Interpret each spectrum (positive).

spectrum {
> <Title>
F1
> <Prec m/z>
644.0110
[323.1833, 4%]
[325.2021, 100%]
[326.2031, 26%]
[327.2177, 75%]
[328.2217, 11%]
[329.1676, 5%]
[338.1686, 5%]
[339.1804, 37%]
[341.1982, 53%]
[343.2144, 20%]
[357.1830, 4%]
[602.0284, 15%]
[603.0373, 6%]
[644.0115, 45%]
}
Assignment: Reads as inorganic or metal-containing ion. This scan alone may not settle the call. RT = 0.1 min

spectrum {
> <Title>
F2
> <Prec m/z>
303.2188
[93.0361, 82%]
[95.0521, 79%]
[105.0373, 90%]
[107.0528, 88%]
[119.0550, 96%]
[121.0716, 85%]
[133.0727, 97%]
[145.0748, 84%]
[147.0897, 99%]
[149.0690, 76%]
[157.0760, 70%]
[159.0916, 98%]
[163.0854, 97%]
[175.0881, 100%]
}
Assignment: By mass alone: 159.0916 C10H11N2+, 157.0760 C10H9N2+. RT = 0.1 min

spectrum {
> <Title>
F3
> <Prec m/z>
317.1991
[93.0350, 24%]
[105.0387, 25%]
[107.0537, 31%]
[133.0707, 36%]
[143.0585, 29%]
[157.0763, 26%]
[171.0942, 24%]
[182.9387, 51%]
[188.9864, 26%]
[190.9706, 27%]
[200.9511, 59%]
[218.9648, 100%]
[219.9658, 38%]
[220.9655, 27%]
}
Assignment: By mass alone: 157.0763 C10H9N2+. RT = 0.2 min

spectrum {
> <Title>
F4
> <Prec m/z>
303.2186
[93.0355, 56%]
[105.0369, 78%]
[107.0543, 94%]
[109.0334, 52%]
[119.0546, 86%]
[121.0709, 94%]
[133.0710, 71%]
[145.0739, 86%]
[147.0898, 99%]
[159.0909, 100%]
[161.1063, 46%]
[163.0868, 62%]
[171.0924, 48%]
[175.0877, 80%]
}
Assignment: Unknown. RT = 0.6 min

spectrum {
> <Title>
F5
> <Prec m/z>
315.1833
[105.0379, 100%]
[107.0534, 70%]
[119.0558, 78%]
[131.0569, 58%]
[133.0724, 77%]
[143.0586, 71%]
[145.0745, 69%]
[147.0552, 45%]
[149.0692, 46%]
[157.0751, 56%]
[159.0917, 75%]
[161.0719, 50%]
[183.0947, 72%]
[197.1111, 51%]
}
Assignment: By mass alone: 159.0917 C10H11N2+. RT = 0.6 min

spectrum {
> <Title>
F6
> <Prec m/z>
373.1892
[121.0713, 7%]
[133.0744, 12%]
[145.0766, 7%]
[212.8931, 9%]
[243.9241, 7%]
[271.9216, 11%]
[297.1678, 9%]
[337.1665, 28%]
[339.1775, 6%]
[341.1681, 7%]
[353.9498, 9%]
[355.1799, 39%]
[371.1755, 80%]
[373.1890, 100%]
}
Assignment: Neutral losses: 2 H2O to 337.1665. By mass alone: 145.0766 C9H9N2+. RT = 0.8 min

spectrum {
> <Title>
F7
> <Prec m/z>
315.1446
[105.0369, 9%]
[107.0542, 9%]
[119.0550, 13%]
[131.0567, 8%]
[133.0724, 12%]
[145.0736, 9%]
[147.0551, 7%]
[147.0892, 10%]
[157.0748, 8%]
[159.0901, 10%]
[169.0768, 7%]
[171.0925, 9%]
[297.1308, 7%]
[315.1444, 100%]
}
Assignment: No confident match or formula. RT = 1.0 min

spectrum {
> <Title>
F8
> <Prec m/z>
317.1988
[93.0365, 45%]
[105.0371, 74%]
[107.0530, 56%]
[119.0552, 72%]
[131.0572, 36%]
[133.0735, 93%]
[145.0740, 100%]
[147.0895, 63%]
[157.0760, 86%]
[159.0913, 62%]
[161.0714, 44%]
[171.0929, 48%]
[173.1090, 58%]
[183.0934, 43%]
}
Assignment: By mass alone: 159.0913 C10H11N2+, 157.0760 C10H9N2+. RT = 1.1 min

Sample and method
Organism: Sarcophyton glaucum
MS platform: maXis
Preparation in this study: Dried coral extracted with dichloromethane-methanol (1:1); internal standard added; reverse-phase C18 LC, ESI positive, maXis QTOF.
Sample: extract: dichloromethane-methanol (1:1); method: C18 reverse phase, ESI positive, maXis; latitude and longitude as deposited: 6.98 N, 134.22 E; genotype: clade F; material: soft coral tissue, dried
Dataset: Sarcophyton coral samples from Palau
